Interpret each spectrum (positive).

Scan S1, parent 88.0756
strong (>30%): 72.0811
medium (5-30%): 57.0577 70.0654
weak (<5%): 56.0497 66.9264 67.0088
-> C4H10NO+; most likely C4H9NO as [M+H]+. No structure assigned. It comes off at 1167 s. Collision energy 53.

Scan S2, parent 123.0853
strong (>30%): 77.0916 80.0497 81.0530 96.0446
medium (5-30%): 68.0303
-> Formula: undetermined. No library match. It comes off at 1111 s. Collision energy 53.

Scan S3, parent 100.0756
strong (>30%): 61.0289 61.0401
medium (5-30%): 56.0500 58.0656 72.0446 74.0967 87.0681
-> The ion is C5H10NO+. Much of the strong signal is not assigned to this ion. It comes off at 1081 s. Collision energy 53.

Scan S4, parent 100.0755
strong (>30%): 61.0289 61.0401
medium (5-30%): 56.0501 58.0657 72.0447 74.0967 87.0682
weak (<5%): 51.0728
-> The ion is C5H10NO+. Much of the strong signal is not assigned to this ion. It comes off at 1127 s. Collision energy 53.

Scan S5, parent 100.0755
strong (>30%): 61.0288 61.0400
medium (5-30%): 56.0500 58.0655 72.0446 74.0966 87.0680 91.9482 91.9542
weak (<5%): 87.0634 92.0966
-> Ion formula probably C5H10NO+. This scan alone may not settle the call. Much of the strong signal is not assigned to this ion. It comes off at 1150 s. Collision energy 53.

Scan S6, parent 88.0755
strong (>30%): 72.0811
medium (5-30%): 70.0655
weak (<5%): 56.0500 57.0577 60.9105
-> The ion is C4H10NO+. It comes off at 1110 s. Collision energy 53.

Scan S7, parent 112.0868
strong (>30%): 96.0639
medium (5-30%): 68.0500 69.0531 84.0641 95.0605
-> The ion is C5H10N3+. Much of the strong signal is not assigned to this ion. It comes off at 1173 s. Collision energy 53.

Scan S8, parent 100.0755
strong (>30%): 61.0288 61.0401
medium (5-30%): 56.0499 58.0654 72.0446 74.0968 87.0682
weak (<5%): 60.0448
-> The ion is C5H10NO+. Much of the strong signal is not assigned to this ion. It comes off at 1104 s. Collision energy 53.

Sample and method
Sample origin: Rattus norvegicus
MS platform: Thermo Q Exactive Orbitrap
Run details: material: serum; health: control (group housed); time: 3 weeks treatment; treatment: vehicle (saline); group: Control; chromatography: HILIC; SeQuant ZIC-HILIC (150 x 2.1mm,5um)
Dataset: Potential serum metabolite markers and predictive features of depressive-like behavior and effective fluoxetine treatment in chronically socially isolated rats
